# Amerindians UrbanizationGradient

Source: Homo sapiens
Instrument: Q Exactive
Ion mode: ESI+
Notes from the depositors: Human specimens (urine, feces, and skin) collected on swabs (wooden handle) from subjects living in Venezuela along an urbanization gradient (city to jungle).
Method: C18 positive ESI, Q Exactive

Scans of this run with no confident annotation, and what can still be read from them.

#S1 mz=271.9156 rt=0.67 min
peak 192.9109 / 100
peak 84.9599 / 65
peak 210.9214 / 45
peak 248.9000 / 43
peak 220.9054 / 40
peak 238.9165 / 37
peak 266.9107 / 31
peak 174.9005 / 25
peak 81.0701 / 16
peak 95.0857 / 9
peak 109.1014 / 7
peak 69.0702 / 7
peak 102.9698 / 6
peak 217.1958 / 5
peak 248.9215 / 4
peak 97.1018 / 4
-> Likely inorganic or metal-containing ion.

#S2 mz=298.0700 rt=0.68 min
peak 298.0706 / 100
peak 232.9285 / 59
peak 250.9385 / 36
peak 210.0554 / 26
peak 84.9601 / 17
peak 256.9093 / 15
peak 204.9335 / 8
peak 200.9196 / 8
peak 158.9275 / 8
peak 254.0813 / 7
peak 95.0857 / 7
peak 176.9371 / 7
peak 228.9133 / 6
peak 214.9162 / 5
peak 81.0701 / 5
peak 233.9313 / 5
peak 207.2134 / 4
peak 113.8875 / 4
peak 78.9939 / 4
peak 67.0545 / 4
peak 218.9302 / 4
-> Losses from the precursor: CO2 to 254.0813. Fragments with one fitting formula: 95.0857 C7H11+, 81.0701 C6H9+, 67.0545 C5H7+. Formula: undetermined. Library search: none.

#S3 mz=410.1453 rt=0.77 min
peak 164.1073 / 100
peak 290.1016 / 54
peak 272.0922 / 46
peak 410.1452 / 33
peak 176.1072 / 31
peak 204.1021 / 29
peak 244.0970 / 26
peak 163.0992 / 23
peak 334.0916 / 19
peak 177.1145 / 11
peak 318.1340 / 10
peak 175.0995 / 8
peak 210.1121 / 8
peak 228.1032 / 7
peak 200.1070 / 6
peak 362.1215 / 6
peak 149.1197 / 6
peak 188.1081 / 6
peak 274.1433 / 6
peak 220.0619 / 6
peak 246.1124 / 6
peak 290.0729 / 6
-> Tentative formulas, best first: C19H24NO9+ (score 0.87, explains 94%). Under C19H24NO9+: fragment formulas: 334.0916 C16H16NO7+, 318.1340 C17H20NO5+, 290.1016 C15H16NO5+, 274.1433 C16H20NO3+, 272.0922 C15H14NO4+, 246.1124 C14H16NO3+, 244.0970 C14H14NO3+, 228.1032 C14H14NO2+, 210.1121 C11H16NO3+, 204.1021 C12H14NO2+, 200.1070 C13H14NO+, 188.1081 C12H14NO+, 176.1072 C11H14NO+, 164.1073 C10H14NO+. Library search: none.

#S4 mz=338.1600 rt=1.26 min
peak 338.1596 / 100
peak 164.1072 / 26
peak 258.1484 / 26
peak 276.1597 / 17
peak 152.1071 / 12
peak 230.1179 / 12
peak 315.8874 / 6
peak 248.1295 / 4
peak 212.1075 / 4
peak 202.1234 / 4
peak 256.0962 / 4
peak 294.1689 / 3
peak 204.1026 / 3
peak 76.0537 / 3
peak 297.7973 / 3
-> Tentative formulas, best first: C17H24NO6+ (score 0.86, explains 80%). Under C17H24NO6+: fragments: 276.1597 C16H22NO3+, 258.1484 C16H20NO2+, 256.0962 C15H14NO3+, 248.1295 C14H18NO3+, 230.1179 C14H16NO2+, 212.1075 C14H14NO+, 204.1026 C12H14NO2+, 202.1234 C13H16NO+, 164.1072 C10H14NO+, 152.1071 C9H14NO+. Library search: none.

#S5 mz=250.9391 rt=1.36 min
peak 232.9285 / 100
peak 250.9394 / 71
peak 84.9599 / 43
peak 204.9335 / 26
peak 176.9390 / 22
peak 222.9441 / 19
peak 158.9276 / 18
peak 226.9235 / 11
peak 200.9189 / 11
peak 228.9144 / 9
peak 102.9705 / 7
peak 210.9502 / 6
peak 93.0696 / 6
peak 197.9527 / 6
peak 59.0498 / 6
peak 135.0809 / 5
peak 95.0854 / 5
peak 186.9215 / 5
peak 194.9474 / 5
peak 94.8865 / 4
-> Likely inorganic or metal-containing ion.

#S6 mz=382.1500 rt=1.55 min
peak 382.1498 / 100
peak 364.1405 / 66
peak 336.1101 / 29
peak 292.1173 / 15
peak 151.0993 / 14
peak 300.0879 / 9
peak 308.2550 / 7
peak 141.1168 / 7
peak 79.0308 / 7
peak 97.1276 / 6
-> Likely formula C18H23NO8 ([M+H]+, ion C18H24NO8+).
Fragment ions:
  151.0993: C9H13NO+•
  292.1173: C15H18NO5+ (loss of C3H6O3)
  300.0879: C16H14NO5+ (loss of C2H10O3)
  364.1405: C18H22NO7+ (loss of H2O)
  382.1498: C18H24NO8+ precursor

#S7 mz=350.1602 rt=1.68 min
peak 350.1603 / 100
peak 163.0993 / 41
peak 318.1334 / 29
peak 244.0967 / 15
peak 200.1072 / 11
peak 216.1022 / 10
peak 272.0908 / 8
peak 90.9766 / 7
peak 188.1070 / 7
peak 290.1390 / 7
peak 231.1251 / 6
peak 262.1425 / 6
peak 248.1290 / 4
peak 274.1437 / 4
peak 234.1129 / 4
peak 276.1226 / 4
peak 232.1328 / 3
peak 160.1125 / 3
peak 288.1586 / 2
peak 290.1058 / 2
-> Likely formula C18H23NO6 ([M+H]+, ion C18H24NO6+).
Fragment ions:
  160.1125: C11H14N+
  163.0993: C10H13NO+•
  188.1070: C12H14NO+
  200.1072: C13H14NO+
  216.1022: C13H14NO2+
  231.1251: C14H17NO2+•
  232.1328: C14H18NO2+
  234.1129: C13H16NO3+
  244.0967: C14H14NO3+
  248.1290: C14H18NO3+
  272.0908: C15H14NO4+ (loss of C3H10O2)
  274.1437: C16H20NO3+ (loss of C2H4O3)
  276.1226: C15H18NO4+ (loss of C3H6O2)
  288.1586: C17H22NO3+ (loss of CH2O3)
  290.1390: C16H20NO4+ (loss of C2H4O2)
  318.1334: C17H20NO5+ (loss of CH4O)
  350.1603: C18H24NO6+ precursor

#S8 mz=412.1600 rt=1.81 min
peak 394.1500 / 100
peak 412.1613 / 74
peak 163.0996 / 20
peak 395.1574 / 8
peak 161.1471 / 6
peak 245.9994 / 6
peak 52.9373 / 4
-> Losses from the precursor: H2O to 394.1500. Tentative formulas, best first: C19H26NO9+ (score 0.87, explains 72%). If right, neutral C19H25NO9, [M+H]+. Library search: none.
